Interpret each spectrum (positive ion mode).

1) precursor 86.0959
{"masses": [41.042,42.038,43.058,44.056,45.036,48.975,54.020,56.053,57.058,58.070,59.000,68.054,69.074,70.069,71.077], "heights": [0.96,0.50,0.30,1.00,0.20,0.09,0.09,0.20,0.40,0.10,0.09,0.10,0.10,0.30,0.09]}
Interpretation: Likely formula C5H11N ([M+H]+, ion C5H12N+). Some main peaks are unassigned, so the spectrum may be mixed. RT 37 s.

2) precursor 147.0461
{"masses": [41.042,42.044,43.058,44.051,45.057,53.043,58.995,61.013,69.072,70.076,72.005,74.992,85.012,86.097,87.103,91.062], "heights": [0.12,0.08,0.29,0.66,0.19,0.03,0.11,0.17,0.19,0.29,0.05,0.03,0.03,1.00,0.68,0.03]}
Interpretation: Low-mass fragments fit 44.051 C2H6N+. RT 37 s.

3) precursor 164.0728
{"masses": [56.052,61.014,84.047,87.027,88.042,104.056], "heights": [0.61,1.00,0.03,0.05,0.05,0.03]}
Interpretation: The ion is C6H14NO2S+. Some main peaks are unassigned, so the spectrum may be mixed. RT 37 s.

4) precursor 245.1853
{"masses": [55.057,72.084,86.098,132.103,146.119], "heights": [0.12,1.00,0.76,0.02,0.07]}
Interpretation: Likely formula C12H24N2O3 ([M+H]+, ion C12H25N2O3+). Some main peaks are unassigned, so the spectrum may be mixed. RT 37 s.

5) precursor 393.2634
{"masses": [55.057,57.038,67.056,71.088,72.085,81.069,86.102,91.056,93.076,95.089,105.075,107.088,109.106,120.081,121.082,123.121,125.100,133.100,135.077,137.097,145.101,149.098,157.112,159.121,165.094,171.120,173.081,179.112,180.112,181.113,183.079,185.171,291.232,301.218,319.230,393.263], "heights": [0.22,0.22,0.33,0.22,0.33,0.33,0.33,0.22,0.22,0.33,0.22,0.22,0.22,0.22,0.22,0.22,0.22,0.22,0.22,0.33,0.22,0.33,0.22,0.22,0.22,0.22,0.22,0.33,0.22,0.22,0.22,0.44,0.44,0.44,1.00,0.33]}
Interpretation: Low-mass fragments fit 107.088 C8H11+, 71.088 C5H11+. RT 38 s.

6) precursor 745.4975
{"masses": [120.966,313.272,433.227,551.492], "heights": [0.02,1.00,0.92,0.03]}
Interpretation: Tentative composition C38H75NaO10P+. RT 39 s.

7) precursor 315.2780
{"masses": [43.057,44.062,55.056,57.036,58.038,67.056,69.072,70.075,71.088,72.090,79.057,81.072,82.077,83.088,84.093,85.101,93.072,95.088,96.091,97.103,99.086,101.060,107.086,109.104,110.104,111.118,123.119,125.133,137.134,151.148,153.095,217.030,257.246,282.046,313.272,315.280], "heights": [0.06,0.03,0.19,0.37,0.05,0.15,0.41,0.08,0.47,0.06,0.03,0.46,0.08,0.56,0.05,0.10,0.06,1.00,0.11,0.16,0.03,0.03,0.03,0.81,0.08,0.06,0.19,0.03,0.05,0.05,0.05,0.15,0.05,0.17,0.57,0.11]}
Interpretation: Tentative composition C19H37O3+. What was isolated is the M+2 isotope of that ion. RT 40 s.

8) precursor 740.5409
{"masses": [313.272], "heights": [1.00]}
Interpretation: Tentative composition C38H79NO10P+. Another ion of the same compound would help confirm this. RT 40 s.

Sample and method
Organism: Haliotis discus hannai
Instrument: ABI Sciex 5600 TripleTOF
Method: positive ion mode, HILIC
Material: hepatopancreas
Acclimation: 30 °C for 62 days
Treatment: 31 °C acute heat for 3 hours
Sample metadata: chromatography: HILIC; Acquity UPLC BEH Amide (100 x 2.1mm, 1.7µm); heat exposure: group H exposure to 31°C for 3hours
Title: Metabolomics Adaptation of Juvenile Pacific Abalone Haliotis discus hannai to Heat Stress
